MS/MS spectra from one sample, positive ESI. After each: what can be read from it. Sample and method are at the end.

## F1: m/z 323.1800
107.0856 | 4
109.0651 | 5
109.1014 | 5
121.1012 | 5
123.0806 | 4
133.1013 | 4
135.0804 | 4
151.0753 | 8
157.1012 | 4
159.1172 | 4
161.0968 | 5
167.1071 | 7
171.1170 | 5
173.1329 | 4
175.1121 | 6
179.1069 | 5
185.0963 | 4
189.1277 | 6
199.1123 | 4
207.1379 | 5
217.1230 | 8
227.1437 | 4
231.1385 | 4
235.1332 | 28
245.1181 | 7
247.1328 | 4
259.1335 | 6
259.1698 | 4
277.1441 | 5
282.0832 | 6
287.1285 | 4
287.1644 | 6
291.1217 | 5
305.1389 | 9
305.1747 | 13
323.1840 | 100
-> By mass alone: 173.1329 C13H17+, 171.1170 C13H15+, 167.1071 C10H15O2+, 159.1172 C12H15+, 157.1012 C12H13+, 135.0804 C9H11O+, 133.1013 C10H13+, 123.0806 C8H11O+, 121.1012 C9H13+, 109.1014 C8H13+, 109.0651 C7H9O+, 107.0856 C8H11+. No formula scored well. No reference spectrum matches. Retention time: 402 s.

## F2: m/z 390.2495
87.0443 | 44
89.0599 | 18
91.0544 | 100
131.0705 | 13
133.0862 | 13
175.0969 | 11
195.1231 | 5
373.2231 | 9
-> Likely OCCOCCOCCOCCOCCOCCOCc1ccccc1 (C19H32O7, [M+NH4]+). Class: Benzene and substituted derivatives. (p = 0.74). Retention time: 390 s.
Possible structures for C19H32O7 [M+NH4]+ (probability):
  OCCOCCOCCOCCOCCOCCOCc1ccccc1 (74%)
  not listed (26%)
Annotated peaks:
  87.0443: C4H7O2+
  89.0599: C4H9O2+
  91.0544: C7H7+ benzyl/tropylium
  131.0705: C6H11O3+
  133.0862: C6H13O3+
  175.0969: C8H15O4+
  195.1231: C8H19O5+
  373.2231: C19H33O7+

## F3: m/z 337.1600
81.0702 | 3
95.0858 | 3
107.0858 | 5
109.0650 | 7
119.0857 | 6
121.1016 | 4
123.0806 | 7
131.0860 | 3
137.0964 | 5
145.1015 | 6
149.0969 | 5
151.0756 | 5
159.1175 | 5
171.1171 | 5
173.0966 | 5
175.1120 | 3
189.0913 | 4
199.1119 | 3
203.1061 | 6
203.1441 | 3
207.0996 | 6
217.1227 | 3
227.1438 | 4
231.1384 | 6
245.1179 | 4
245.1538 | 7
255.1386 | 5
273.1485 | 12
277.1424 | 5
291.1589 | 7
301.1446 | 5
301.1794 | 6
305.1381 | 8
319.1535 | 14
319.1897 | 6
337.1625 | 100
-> By mass alone: 171.1171 C13H15+, 159.1175 C12H15+, 149.0969 C10H13O+, 145.1015 C11H13+, 137.0964 C9H13O+, 131.0860 C10H11+, 123.0806 C8H11O+, 121.1016 C9H13+, 119.0857 C9H11+, 109.0650 C7H9O+, 107.0858 C8H11+, 95.0858 C7H11+, 81.0702 C6H9+. No formula scored well. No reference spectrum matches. Retention time: 403 s.

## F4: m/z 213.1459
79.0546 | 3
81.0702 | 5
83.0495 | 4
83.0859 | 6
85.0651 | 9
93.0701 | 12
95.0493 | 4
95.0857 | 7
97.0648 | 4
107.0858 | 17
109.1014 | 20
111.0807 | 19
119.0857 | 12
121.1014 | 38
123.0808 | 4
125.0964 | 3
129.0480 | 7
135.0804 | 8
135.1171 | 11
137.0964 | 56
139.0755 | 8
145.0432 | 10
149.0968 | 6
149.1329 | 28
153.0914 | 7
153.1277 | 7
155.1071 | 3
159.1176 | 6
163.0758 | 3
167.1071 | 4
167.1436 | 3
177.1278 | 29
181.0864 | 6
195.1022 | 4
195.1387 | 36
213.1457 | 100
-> Tentative composition C10H22NaO3+. This ion alone may not settle the call. Retention time: 405 s.

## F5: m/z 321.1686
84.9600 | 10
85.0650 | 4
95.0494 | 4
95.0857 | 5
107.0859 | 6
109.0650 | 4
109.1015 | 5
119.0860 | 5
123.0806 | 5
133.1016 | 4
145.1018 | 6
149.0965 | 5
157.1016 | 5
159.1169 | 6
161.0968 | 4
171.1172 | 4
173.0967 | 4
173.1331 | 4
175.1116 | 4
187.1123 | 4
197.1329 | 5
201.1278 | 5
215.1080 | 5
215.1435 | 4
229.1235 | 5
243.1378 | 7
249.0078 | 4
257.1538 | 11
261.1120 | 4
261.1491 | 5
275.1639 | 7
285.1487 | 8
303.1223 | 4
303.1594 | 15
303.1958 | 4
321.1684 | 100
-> Ion C18H25O5+, likely [M+H]+ of C18H24O5; structure open. This scan alone may not settle the call. (p = 0.84). Retention time: 390 s.
Annotated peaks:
  85.0650: C5H9O+
  95.0494: C6H7O+
  95.0857: C7H11+
  107.0859: C8H11+
  109.0650: C7H9O+
  109.1015: C8H13+
  119.0860: C9H11+
  123.0806: C8H11O+
  133.1016: C10H13+
  145.1018: C11H13+
  149.0965: C10H13O+
  157.1016: C12H13+
  159.1169: C12H15+
  161.0968: C11H13O+
  171.1172: C13H15+
  173.0967: C12H13O+
  173.1331: C13H17+
  175.1116: C12H15O+
  187.1123: C13H15O+
  197.1329: C15H17+
  201.1278: C14H17O+
  215.1435: C15H19O+
  229.1235: C15H17O2+
  243.1378: C16H19O2+
  257.1538: C17H21O2+
  261.1120: C15H17O4+
  261.1491: C16H21O3+
  275.1639: C17H23O3+
  285.1487: C18H21O3+
  303.1594: C18H23O4+
  321.1684: precursor

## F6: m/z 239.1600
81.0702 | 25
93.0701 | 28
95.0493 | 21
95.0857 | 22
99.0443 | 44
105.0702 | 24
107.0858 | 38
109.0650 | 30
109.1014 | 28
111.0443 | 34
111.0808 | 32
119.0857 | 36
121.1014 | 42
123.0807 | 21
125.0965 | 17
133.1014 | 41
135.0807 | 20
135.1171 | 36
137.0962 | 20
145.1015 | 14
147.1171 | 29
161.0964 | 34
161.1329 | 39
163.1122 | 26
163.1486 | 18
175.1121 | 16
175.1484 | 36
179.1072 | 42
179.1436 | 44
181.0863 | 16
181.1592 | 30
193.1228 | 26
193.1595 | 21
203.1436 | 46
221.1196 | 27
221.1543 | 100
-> By mass alone: 163.1486 C12H19+, 161.1329 C12H17+. No formula scored well. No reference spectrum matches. Retention time: 391 s.

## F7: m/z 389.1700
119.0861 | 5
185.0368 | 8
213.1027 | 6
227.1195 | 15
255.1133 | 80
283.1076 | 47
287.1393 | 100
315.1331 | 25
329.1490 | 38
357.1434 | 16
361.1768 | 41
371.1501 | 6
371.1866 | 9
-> Ion C20H25N2O6+, likely [M+H]+ of C20H24N2O6; structure open. (p = 0.90). Retention time: 394 s.
Annotated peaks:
  119.0861: C9H11+
  213.1027: C13H13N2O+
  255.1133: C15H15N2O2+
  283.1076: C16H15N2O3+
  287.1393: C16H19N2O3+
  315.1331: C17H19N2O4+
  329.1490: C18H21N2O4+
  361.1768: C19H25N2O5+

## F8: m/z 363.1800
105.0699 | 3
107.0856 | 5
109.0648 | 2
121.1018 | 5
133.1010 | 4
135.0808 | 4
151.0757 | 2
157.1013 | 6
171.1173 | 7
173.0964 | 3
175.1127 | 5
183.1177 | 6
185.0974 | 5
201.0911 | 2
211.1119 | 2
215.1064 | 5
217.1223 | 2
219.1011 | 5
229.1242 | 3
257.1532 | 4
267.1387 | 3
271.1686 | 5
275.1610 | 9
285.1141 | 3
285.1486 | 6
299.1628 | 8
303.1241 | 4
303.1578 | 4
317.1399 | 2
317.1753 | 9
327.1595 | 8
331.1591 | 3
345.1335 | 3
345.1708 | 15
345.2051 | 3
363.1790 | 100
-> Ion C20H27O6+, likely [M+H]+ of C20H26O6; structure open. (p = 0.84). Retention time: 399 s.
Annotated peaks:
  105.0699: C8H9+
  107.0856: C8H11+
  109.0648: C7H9O+
  121.1018: C9H13+
  133.1010: C10H13+
  135.0808: C9H11O+
  151.0757: C9H11O2+
  157.1013: C12H13+
  171.1173: C13H15+
  173.0964: C12H13O+
  175.1127: C12H15O+
  183.1177: C14H15+
  201.0911: C13H13O2+
  211.1119: C15H15O+
  215.1064: C14H15O2+
  217.1223: C14H17O2+
  219.1011: C13H15O3+
  257.1532: C17H21O2+
  267.1387: C18H19O2+
  271.1686: C18H23O2+
  285.1486: C18H21O3+
  303.1241: C17H19O5+
  317.1399: C18H21O5+
  317.1753: C19H25O4+
  327.1595: C20H23O4+
  345.1708: C20H25O5+
  363.1790: precursor

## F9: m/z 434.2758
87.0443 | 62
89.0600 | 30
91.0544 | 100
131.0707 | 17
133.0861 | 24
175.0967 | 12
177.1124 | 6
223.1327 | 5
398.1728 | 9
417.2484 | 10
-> Likely OCCOCCOCCOCCOCCOCCOCCOCc1ccccc1 (C21H36O8, [M+NH4]+). Class: Benzene and substituted derivatives. (p = 0.74). Retention time: 401 s.
Possible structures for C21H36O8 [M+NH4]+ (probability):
  OCCOCCOCCOCCOCCOCCOCCOCc1ccccc1 (74%)
  not listed (26%)
Annotated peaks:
  87.0443: C4H7O2+
  89.0600: C4H9O2+
  91.0544: C7H7+ benzyl/tropylium
  131.0707: C6H11O3+
  133.0861: C6H13O3+
  175.0967: C8H15O4+
  177.1124: C8H17O4+
  223.1327: C13H19O3+
  417.2484: C21H37O8+

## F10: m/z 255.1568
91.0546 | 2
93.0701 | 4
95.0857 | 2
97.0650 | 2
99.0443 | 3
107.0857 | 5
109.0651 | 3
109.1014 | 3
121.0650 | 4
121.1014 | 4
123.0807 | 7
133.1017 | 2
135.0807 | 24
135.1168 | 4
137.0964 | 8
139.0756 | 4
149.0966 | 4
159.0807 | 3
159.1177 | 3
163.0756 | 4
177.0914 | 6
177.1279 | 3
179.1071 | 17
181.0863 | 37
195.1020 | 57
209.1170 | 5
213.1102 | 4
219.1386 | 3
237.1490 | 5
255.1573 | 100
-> Tentative composition C12H24NaO4+. This ion alone may not settle the call. Retention time: 389 s.

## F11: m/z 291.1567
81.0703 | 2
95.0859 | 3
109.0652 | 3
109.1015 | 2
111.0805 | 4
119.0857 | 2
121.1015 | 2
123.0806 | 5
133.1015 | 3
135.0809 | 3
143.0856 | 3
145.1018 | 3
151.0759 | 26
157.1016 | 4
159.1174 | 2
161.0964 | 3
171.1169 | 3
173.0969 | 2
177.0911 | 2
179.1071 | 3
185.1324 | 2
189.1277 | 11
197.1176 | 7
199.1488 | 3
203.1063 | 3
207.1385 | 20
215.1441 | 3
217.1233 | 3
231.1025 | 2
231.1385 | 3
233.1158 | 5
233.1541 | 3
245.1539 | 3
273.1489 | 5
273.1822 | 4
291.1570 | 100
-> Ion C15H24NaO4+, likely [M+Na]+ of C15H24O4; structure open. (p = 0.81). Retention time: 401 s.
Annotated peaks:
  81.0703: C6H9+
  95.0859: C7H11+
  109.0652: C7H9O+
  109.1015: C8H13+
  111.0805: C7H11O+
  119.0857: C9H11+
  121.1015: C9H13+
  123.0806: C8H11O+
  133.1015: C10H13+
  135.0809: C9H11O+
  143.0856: C11H11+
  145.1018: C11H13+
  151.0759: C9H11O2+
  157.1016: C12H13+
  159.1174: C12H15+
  161.0964: C11H13O+
  171.1169: C13H15+
  173.0969: C12H13O+
  177.0911: C11H13O2+
  179.1071: C11H15O2+
  185.1324: C14H17+
  189.1277: C13H17O+
  197.1176: C11H17O3+
  199.1488: C15H19+
  203.1063: C13H15O2+
  207.1385: C13H19O2+
  215.1441: C15H19O+
  217.1233: C14H17O2+
  231.1385: C15H19O2+
  233.1158: C12H18NaO3+
  233.1541: C15H21O2+
  291.1570: precursor

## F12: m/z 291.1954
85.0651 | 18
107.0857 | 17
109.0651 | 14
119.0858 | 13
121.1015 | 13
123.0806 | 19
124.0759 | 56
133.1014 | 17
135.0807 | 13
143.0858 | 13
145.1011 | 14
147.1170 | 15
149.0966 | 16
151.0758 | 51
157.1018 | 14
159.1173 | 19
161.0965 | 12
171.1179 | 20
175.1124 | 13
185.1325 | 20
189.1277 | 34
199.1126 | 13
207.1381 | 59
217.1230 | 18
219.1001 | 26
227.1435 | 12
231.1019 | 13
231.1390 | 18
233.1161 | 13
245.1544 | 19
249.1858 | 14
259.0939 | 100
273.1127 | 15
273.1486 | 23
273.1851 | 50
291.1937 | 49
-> Tentative composition C18H27O3+. (p = 0.89). Retention time: 403 s.
Annotated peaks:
  85.0651: C5H9O+
  107.0857: C8H11+
  109.0651: C7H9O+
  119.0858: C9H11+
  121.1015: C9H13+
  123.0806: C8H11O+
  133.1014: C10H13+
  135.0807: C9H11O+
  143.0858: C11H11+
  145.1011: C11H13+
  147.1170: C11H15+
  149.0966: C10H13O+
  151.0758: C9H11O2+
  157.1018: C12H13+
  159.1173: C12H15+
  161.0965: C11H13O+
  171.1179: C13H15+
  175.1124: C12H15O+
  185.1325: C14H17+
  189.1277: C13H17O+
  207.1381: C13H19O2+
  217.1230: C14H17O2+
  227.1435: C16H19O+
  231.1390: C15H19O2+
  245.1544: C16H21O2+
  249.1858: C16H25O2+
  273.1851: C18H25O2+
  291.1937: precursor

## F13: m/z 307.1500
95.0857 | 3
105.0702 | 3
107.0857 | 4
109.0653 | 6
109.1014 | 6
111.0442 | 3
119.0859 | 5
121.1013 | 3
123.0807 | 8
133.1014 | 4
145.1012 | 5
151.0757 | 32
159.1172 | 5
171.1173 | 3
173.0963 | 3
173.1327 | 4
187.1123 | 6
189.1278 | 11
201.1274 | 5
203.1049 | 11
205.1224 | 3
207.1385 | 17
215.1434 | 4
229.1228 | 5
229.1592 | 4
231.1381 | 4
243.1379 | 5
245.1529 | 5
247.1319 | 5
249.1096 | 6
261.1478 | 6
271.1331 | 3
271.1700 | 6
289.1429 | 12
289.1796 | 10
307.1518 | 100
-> Tentative composition C15H24NaO5+. (p = 0.72). Retention time: 406 s.
Annotated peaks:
  95.0857: C7H11+
  105.0702: C8H9+
  107.0857: C8H11+
  109.0653: C7H9O+
  109.1014: C8H13+
  111.0442: C6H7O2+
  119.0859: C9H11+
  121.1013: C9H13+
  123.0807: C8H11O+
  133.1014: C10H13+
  145.1012: C11H13+
  151.0757: C9H11O2+
  159.1172: C12H15+
  171.1173: C13H15+
  173.0963: C12H13O+
  173.1327: C13H17+
  187.1123: C13H15O+
  189.1278: C13H17O+
  201.1274: C14H17O+
  203.1049: C11H16NaO2+
  205.1224: C13H17O2+
  207.1385: C13H19O2+
  215.1434: C15H19O+
  229.1228: C15H17O2+
  231.1381: C15H19O2+
  249.1096: C12H18NaO4+
  307.1518: precursor

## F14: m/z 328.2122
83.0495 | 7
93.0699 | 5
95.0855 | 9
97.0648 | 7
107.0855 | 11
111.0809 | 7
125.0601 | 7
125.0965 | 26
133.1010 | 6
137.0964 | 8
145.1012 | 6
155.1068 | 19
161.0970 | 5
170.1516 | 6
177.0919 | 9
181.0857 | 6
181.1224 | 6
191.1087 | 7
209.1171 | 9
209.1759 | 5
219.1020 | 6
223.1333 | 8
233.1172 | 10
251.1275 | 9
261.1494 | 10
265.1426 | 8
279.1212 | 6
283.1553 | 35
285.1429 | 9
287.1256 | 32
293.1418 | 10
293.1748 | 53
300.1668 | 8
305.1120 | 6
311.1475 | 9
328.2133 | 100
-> Tentative composition C17H30NO5+. (p = 0.88). Retention time: 394 s.
Annotated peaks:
  83.0495: C5H7O+
  93.0699: C7H9+
  95.0855: C7H11+
  97.0648: C6H9O+
  107.0855: C8H11+
  111.0809: C7H11O+
  125.0601: C7H9O2+
  125.0965: C8H13O+
  133.1010: C10H13+
  137.0964: C9H13O+
  145.1012: C11H13+
  155.1068: C9H15O2+
  161.0970: C11H13O+
  177.0919: C11H13O2+
  181.0857: C10H13O3+
  181.1224: C11H17O2+
  209.1171: C12H17O3+
  223.1333: C13H19O3+
  233.1172: C14H17O3+
  251.1275: C14H19O4+
  261.1494: C16H21O3+
  283.1553: C15H23O5+
  293.1748: C17H25O4+
  328.2133: precursor

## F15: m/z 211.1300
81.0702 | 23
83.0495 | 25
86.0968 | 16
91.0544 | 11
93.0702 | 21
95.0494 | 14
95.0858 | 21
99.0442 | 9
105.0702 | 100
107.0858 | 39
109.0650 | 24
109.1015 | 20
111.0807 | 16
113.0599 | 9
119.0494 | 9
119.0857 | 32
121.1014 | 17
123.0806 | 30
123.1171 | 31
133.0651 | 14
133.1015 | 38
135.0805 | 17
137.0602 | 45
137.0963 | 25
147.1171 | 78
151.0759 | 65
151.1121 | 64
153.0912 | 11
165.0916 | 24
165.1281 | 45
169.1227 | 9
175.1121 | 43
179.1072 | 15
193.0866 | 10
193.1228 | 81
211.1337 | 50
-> By mass alone: 169.1227 C10H17O2+, 137.0963 C9H13O+, 137.0602 C8H9O2+, 135.0805 C9H11O+. No formula scored well. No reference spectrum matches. Retention time: 393 s.

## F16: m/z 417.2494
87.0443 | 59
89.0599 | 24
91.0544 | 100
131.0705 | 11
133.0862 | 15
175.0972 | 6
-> Tentative composition C21H37O8+. This ion alone may not settle the call. (p = 0.68). Retention time: 399 s.
Annotated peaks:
  87.0443: C4H7O2+
  89.0599: C4H9O2+
  91.0544: C7H7+
  131.0705: C6H11O3+
  133.0862: C6H13O3+
  175.0972: C8H15O4+

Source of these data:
Organism or sample type: Pseudo-nitzschia delicatissima
MS platform: Q-Exactive
Extract: filtered (DOM)
Material: culture dissolved organic matter
Title: Pseudonitzschia Metabolomes
